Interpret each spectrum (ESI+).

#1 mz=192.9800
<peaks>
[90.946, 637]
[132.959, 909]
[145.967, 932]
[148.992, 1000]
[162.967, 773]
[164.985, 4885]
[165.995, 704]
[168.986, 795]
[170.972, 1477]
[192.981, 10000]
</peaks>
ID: Reads as inorganic or metal-containing ion. (p = 0.65). Retention 14.6 min.

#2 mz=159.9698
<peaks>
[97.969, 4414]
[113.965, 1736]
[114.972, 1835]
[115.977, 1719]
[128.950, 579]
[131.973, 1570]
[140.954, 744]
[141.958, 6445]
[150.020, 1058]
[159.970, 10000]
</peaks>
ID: Reads as inorganic or metal-containing ion. (p = 0.80). Retention 14.6 min.

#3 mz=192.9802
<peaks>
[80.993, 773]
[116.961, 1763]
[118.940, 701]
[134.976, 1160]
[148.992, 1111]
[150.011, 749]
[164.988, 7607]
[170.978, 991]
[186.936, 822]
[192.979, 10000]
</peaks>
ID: Reads as inorganic or metal-containing ion. (p = 0.65). Retention 14.6 min.

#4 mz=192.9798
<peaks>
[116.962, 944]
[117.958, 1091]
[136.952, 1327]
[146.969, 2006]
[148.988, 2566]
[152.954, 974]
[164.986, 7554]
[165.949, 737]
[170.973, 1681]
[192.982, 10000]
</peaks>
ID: Reads as inorganic or metal-containing ion. (p = 0.65). Retention 14.6 min.

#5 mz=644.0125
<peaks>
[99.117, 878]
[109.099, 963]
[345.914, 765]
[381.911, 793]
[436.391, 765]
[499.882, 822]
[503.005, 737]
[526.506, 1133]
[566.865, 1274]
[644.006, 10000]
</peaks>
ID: Reads as inorganic or metal-containing ion. (p = 0.65). Retention 14.6 min.

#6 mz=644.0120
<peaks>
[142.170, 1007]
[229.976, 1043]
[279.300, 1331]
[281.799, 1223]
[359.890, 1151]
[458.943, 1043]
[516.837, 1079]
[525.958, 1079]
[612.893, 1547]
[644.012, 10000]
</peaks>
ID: Reads as inorganic or metal-containing ion. (p = 0.65). Retention 14.6 min.

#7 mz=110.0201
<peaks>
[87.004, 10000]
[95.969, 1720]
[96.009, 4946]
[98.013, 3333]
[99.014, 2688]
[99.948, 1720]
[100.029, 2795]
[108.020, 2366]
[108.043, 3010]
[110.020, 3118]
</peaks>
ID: Likely magnesium adduct ion: MgC2H7O2Na+. A better scan would help confirm this. (p = 0.79). Retention 14.7 min.

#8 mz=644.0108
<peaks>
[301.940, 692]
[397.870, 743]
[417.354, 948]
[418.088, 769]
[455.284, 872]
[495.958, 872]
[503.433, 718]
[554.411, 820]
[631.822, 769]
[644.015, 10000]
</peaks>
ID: Reads as inorganic or metal-containing ion. (p = 0.65). Retention 14.7 min.

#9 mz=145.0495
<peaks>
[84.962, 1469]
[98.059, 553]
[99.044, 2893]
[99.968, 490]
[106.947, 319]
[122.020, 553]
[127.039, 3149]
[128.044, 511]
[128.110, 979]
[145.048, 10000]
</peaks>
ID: Neutral losses: H2O to 127.039, CH2O2 to 99.044. Fragments with one fitting formula: 127.039 C6H7O3+. No formula scored well. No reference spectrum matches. Retention 14.7 min.

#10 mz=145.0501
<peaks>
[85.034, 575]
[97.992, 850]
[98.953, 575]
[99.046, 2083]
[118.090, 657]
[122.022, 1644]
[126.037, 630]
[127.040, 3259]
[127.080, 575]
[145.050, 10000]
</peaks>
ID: Composition C6H9O4+; not identified further. Retention 14.7 min.

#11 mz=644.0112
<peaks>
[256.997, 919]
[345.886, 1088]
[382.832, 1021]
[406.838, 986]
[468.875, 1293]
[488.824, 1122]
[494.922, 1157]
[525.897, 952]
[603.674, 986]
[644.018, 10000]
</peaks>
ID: Reads as inorganic or metal-containing ion. (p = 0.65). Retention 14.8 min.

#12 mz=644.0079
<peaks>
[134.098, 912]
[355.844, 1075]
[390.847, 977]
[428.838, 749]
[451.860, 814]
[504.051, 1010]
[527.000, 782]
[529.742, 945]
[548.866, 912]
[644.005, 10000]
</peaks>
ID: Reads as inorganic or metal-containing ion. (p = 0.65). Retention 14.8 min.

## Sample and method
Sample origin: Mus musculus
Mass spectrometer: Bruker impact HD (Q-TOF)
Preparation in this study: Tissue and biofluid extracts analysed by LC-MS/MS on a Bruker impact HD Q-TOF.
Material: maternal liver
Treatment: saline (vehicle control)
Time: embryonic day 17.5
Study: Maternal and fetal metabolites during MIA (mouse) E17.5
Tags: Microbiome, pregnancy, fetomaternal
